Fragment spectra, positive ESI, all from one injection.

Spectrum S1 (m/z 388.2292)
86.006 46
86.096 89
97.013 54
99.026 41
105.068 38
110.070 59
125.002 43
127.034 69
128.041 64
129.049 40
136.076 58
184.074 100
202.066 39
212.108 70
Low-mass fragments fit 86.096 C5H12N+. No confident formula. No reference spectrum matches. Eluted at 161 s.

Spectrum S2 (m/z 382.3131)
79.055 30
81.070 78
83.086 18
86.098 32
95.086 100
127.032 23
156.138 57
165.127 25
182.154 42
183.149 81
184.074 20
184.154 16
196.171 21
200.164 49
Low-mass fragments fit 86.098 C5H12N+, 83.086 C6H11+, 79.055 C6H7+. No confident formula. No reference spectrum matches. Eluted at 167 s.

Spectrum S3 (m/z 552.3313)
79.054 5 C6H7+
86.097 55 C5H12N+
87.098 4
95.086 5 C7H11+
104.107 44 C5H14NO+
125.000 47 C2H6O4P+
154.124 6 C9H16NO+
168.138 7 C10H18NO+
182.154 7 C11H20NO+
184.075 100
185.077 7
196.171 5 C12H22NO+
534.320 8 C26H49NO8P+ loss of H2O
552.327 17 C26H51NO9P+ precursor
A weak lead: PC 18:1;O, C26H50NO9P, [M+H]+. Eluted at 176 s.

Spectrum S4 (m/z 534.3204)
79.055 7 C6H7+
81.070 4 C6H9+
86.097 59 C5H12N+
93.070 4 C7H9+
98.985 7 H4O4P+
104.107 43 C5H14NO+
125.000 64 C2H6O4P+
184.074 100
516.306 8 C26H47NO7P+ loss of H2O
534.318 4 C26H49NO8P+ precursor
A weak lead: PC 18:2, C26H48NO8P, [M+H]+. Eluted at 182 s.

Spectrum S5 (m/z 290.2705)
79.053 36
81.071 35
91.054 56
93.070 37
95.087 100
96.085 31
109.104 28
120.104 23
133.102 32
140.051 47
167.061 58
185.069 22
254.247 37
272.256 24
Best ion formula, uncertain: C16H36NO3+. This ion alone may not settle the call. Eluted at 184 s.

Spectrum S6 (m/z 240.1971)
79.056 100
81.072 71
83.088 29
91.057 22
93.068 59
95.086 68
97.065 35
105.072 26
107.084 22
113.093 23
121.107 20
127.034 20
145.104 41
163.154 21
Best ion formula, uncertain: C14H26NO2+. Eluted at 185 s.

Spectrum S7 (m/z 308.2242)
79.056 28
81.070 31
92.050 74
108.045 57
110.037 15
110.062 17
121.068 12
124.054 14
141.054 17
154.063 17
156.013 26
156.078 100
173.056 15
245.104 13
Low-mass fragments fit 79.056 C6H7+. Candidate ion formulas, none certain: C18H30NO3+ (score 0.44, explains 68%). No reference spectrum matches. Eluted at 186 s.

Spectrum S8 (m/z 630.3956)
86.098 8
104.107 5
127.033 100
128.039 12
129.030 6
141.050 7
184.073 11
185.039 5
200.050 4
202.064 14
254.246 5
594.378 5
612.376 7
Low-mass fragments fit 104.107 C5H14NO+, 86.098 C5H12N+. No confident formula. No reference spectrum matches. Eluted at 188 s.

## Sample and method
Source: Mus musculus
Mass spectrometer: maXis
Study design: Mice were infected with Leishmania major in the footpad, and infected and uninfected footpad tissue was collected to profile host metabolite changes in cutaneous leishmaniasis. Tissue was extracted with aqueous and organic solvents and analysed by untargeted LC-MS/MS.
Sample metadata: material: footpad tissue
Study: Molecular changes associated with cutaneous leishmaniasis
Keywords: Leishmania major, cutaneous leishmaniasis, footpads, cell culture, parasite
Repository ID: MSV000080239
